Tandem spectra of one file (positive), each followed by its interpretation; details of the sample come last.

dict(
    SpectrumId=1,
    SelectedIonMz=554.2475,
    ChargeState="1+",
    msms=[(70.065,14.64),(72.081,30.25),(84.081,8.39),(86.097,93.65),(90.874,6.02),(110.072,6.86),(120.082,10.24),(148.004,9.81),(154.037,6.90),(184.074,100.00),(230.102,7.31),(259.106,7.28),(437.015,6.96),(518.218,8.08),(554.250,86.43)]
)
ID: By mass alone: 86.097 C5H12N+, 72.081 C4H10N+, 70.065 C4H8N+. Eluted at 4.4 min.

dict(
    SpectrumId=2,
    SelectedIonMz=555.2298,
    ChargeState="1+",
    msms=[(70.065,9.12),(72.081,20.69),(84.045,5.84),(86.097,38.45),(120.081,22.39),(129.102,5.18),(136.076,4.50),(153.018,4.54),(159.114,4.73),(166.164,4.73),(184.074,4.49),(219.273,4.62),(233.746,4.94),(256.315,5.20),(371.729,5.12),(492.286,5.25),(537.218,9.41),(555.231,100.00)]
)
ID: Candidate ion formulas, none certain: C24H35N4O11+, score 0.31. By mass alone: 120.081 C8H10N+, 86.097 C5H12N+, 72.081 C4H10N+. Commonly read as 120.081 (phenylalanine immonium), though other structures fit. Eluted at 4.5 min.

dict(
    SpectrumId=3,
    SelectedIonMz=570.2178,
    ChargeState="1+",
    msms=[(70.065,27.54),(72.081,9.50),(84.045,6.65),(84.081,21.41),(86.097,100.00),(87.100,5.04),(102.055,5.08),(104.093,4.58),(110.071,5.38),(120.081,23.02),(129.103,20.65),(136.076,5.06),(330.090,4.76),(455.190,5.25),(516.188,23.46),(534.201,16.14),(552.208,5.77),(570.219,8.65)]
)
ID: Candidate ion formulas, none certain: C28H31ClF2N7O2+, score 0.89. The first would be C28H30ClF2N7O2 as [M+H]+. By mass alone: 120.081 C8H10N+, 86.097 C5H12N+, 70.065 C4H8N+. Commonly read as 120.081 (phenylalanine immonium), 86.097 (leucine or isoleucine immonium), 70.065 (proline immonium), though other structures fit. Eluted at 4.3 min.

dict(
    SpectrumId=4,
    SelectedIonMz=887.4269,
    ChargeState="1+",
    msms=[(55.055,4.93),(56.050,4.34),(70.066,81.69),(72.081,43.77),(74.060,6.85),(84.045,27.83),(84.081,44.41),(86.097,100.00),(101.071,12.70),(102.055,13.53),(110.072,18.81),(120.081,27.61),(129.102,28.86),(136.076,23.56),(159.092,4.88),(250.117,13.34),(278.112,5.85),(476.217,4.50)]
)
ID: By mass alone: 86.097 C5H12N+, 84.081 C5H10N+, 70.066 C4H8N+. Commonly read as 86.097 (leucine or isoleucine immonium), 84.081 (lysine or pipecolate immonium), 70.066 (proline immonium), though other structures fit. Eluted at 4.2 min.

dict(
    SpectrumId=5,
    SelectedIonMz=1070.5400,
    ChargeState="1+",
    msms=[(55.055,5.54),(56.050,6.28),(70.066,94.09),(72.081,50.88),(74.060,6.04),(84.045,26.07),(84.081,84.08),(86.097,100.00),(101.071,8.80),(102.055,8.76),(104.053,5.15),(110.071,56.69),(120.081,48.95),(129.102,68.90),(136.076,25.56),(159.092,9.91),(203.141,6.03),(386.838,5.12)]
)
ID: By mass alone: 86.097 C5H12N+, 84.081 C5H10N+, 70.066 C4H8N+. Commonly read as 86.097 (leucine or isoleucine immonium), 84.081 (lysine or pipecolate immonium), 70.066 (proline immonium), though other structures fit. Eluted at 4.3 min.

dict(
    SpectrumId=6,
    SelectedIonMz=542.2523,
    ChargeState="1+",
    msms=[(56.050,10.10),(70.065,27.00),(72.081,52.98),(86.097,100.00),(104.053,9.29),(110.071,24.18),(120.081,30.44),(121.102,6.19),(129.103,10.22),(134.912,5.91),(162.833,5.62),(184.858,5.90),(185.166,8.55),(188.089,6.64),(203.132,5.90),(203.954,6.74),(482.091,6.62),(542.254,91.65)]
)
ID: By mass alone: 120.081 C8H10N+, 86.097 C5H12N+, 72.081 C4H10N+. Commonly read as 120.081 (phenylalanine immonium), 86.097 (leucine or isoleucine immonium), though other structures fit. Eluted at 4.3 min.

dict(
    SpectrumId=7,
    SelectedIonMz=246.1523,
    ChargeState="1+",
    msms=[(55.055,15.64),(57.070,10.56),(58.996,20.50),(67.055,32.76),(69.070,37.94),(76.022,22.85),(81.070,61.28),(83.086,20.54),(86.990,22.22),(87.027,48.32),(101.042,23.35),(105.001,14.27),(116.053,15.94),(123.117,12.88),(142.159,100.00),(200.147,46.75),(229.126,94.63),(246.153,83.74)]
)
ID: [M+H]+ of C12H23NO2S, probably 2-octyl-1,3-thiazolidine-4-carboxylic acid, CCCCCCCCC1NC(C(=O)O)CS1. Likely class: Carboxylic acids and derivatives. Eluted at 4.4 min.
Possible structures for C12H23NO2S [M+H]+ (probability): 2-octyl-1,3-thiazolidine-4-carboxylic acid, CCCCCCCCC1NC(C(=O)O)CS1 (70%); something else (30%)

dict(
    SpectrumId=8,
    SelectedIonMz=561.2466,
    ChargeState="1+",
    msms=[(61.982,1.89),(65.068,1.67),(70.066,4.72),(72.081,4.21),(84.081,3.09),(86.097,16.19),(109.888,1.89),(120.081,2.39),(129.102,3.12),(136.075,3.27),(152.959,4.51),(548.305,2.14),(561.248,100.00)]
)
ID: By mass alone: 86.097 C5H12N+, 72.081 C4H10N+, 70.066 C4H8N+. Commonly read as 86.097 (leucine or isoleucine immonium), 70.066 (proline immonium), though other structures fit. Eluted at 4.5 min.

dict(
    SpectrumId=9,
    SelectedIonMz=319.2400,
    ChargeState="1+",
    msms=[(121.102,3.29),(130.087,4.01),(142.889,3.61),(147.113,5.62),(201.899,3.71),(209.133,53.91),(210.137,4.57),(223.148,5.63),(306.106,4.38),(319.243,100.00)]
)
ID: Best ion formula, uncertain: C16H35N2O2S+. May be an in-source fragment. Eluted at 4.3 min.

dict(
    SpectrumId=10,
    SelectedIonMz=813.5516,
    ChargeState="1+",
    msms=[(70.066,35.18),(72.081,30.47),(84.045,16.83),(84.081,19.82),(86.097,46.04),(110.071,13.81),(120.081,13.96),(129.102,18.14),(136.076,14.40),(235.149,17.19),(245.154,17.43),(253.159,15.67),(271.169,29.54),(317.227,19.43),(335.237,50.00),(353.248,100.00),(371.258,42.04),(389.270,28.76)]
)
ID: By mass alone: 86.097 C5H12N+, 72.081 C4H10N+, 70.066 C4H8N+. Commonly read as 86.097 (leucine or isoleucine immonium), 70.066 (proline immonium), though other structures fit. Eluted at 4.6 min.

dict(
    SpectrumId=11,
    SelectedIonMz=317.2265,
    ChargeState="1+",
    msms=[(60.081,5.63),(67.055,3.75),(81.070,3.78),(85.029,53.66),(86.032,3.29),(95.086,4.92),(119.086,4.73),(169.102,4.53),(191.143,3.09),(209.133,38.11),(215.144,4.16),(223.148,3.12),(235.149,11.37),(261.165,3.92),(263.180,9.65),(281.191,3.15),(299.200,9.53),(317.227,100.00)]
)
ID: Best ion formula, uncertain: C24H29+. This scan alone may not settle the call. Eluted at 4.6 min.

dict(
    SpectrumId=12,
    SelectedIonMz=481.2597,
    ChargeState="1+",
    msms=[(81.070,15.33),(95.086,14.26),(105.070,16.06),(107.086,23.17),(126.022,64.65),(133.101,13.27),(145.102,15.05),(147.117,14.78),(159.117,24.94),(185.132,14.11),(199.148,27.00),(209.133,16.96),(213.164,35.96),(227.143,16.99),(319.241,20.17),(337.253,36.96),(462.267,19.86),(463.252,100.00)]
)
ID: Candidate ion formulas, none certain: C29H38ClN2O2+, score 0.08. By mass alone: 159.117 C12H15+, 107.086 C8H11+, 105.070 C8H9+. Eluted at 4.5 min.

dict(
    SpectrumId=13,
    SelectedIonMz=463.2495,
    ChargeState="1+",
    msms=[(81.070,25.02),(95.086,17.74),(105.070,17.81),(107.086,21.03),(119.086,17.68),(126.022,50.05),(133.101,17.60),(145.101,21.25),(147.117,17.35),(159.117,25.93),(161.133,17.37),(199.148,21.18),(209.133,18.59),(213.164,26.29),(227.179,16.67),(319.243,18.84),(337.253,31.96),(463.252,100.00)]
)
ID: By mass alone: 159.117 C12H15+, 145.101 C11H13+, 81.070 C6H9+. Eluted at 4.5 min.

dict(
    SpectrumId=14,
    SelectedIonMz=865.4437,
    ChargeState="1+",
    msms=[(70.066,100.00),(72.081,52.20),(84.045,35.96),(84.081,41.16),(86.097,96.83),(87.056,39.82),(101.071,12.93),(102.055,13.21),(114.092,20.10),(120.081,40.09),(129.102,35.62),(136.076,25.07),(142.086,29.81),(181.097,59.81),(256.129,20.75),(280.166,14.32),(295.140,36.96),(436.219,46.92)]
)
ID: By mass alone: 86.097 C5H12N+, 72.081 C4H10N+, 70.066 C4H8N+. Commonly read as 86.097 (leucine or isoleucine immonium), 70.066 (proline immonium), though other structures fit. Eluted at 4.2 min.

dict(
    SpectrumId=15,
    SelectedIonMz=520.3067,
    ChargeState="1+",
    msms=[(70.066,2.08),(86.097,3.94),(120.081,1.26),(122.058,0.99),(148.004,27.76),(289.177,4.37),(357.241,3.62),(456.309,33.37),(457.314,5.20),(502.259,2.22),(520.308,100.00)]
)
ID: Ion C27H47NNaO5S+, likely [M+Na]+ of C27H47NO5S; structure open. Likely class: Steroids and steroid derivatives. Eluted at 4.3 min.

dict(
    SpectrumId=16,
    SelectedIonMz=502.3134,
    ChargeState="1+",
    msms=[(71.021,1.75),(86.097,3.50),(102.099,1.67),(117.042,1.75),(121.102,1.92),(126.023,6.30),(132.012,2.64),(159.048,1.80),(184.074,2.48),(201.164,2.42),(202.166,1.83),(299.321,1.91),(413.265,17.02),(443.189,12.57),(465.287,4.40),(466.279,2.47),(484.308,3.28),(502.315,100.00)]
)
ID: Best ion formula, uncertain: C27H45NNaO6+. Eluted at 4.6 min.

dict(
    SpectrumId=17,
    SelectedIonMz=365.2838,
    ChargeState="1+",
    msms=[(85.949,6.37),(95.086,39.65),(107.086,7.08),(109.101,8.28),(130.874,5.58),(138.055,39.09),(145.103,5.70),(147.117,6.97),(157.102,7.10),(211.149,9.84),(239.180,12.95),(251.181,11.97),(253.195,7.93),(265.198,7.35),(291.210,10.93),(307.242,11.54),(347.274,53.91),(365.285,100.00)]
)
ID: Best ion formula, uncertain: C26H37O+. Eluted at 4.5 min.
Possible structures (probability): Inecalcitol, CC(CC#CC(C)(C)O)C1CCC2C(=CC=C3CC(O)CC(O)C3)CCCC21C as [M+H-2H2O]+ (14%); CC(=O)CCCC(C)C1CCC2C3=CC=C4CC(O)CC(O)C4(C)C3CCC21C as [M+H-2H2O]+ (9%); CC(C=CC(C)(C)O)C1CCC2C3=CC=C4CC(O)CC(O)C4(C)C3CCC21C as [M+H-2H2O]+ (in silico) (4%); C=C(C)C1CCC23CC=CC4C(C5(O)CCCC5)CCC42C=CC(C)=C3C1 as [M+H]+ (4%); something else (69%)

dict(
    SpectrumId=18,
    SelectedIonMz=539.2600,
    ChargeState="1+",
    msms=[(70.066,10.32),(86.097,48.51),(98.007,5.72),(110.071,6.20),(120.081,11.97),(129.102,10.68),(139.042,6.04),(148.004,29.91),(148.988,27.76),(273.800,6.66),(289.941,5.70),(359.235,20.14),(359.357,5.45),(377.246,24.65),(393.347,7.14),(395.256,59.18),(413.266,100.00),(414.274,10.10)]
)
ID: By mass alone: 120.081 C8H10N+, 86.097 C5H12N+, 70.066 C4H8N+. Commonly read as 86.097 (leucine or isoleucine immonium), though other structures fit. Eluted at 4.5 min.

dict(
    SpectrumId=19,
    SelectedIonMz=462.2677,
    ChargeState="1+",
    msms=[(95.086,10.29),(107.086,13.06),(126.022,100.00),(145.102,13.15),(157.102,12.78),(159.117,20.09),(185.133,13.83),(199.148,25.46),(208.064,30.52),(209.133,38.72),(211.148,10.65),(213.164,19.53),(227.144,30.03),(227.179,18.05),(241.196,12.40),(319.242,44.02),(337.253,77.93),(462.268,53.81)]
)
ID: Best ion formula, uncertain: C26H40NO4S+. Eluted at 4.3 min.

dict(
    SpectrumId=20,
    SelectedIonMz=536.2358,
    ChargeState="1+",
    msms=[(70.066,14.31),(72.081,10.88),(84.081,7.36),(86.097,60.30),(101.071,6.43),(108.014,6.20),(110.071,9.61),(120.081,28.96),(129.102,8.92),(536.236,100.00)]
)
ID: By mass alone: 120.081 C8H10N+, 86.097 C5H12N+, 70.066 C4H8N+. Commonly read as 120.081 (phenylalanine immonium), 86.097 (leucine or isoleucine immonium), 70.066 (proline immonium), though other structures fit. Eluted at 4.4 min.

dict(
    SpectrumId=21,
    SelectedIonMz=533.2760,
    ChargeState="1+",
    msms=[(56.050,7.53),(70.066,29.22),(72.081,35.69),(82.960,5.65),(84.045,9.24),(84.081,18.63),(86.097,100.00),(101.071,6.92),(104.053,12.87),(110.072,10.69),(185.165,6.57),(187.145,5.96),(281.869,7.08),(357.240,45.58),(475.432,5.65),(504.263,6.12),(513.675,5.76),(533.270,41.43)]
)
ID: By mass alone: 86.097 C5H12N+, 72.081 C4H10N+, 70.066 C4H8N+. Commonly read as 86.097 (leucine or isoleucine immonium), 70.066 (proline immonium), though other structures fit. Eluted at 4.3 min.

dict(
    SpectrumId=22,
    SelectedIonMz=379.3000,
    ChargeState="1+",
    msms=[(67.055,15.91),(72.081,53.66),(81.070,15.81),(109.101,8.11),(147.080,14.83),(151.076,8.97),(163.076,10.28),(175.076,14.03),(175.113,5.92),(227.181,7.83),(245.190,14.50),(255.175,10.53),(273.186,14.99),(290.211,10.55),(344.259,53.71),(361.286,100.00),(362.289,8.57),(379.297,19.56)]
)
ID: By mass alone: 81.070 C6H9+, 72.081 C4H10N+, 67.055 C5H7+. Eluted at 4.5 min.

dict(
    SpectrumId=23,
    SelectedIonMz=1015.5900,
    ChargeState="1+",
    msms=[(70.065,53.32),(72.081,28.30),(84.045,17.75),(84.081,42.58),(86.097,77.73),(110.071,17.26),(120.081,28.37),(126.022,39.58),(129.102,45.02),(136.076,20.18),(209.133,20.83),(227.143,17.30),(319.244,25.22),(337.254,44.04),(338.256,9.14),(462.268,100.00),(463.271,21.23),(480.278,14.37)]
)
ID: By mass alone: 86.097 C5H12N+, 84.081 C5H10N+, 70.065 C4H8N+. Commonly read as 86.097 (leucine or isoleucine immonium), 84.081 (lysine or pipecolate immonium), 70.065 (proline immonium), though other structures fit. Eluted at 4.2 min.

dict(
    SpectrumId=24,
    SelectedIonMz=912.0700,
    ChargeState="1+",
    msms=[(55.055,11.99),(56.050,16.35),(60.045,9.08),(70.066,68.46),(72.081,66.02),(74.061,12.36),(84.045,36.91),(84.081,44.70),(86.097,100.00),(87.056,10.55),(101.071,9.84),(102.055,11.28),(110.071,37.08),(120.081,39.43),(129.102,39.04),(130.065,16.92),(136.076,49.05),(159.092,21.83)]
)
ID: By mass alone: 86.097 C5H12N+, 72.081 C4H10N+, 70.066 C4H8N+. Commonly read as 86.097 (leucine or isoleucine immonium), 70.066 (proline immonium), though other structures fit. Eluted at 4.5 min.

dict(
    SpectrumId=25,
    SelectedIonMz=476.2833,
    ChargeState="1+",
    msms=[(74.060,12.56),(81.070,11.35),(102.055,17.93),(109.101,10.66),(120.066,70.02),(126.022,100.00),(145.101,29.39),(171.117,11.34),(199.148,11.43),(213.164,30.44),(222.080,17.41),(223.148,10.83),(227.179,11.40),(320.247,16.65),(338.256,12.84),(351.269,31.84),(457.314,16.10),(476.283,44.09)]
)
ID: Best ion formula, uncertain: C27H42NO4S+. Eluted at 4.4 min.

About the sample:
Sample origin: Mus musculus
Instrument: Q Exactive
Preparation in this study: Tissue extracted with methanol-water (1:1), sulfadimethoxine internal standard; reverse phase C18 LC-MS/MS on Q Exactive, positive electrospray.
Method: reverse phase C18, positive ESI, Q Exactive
Material: duodenum
Extract: methanol-water (1:1)
Title: ABX 3D Mouse Plates 1-16
Accession: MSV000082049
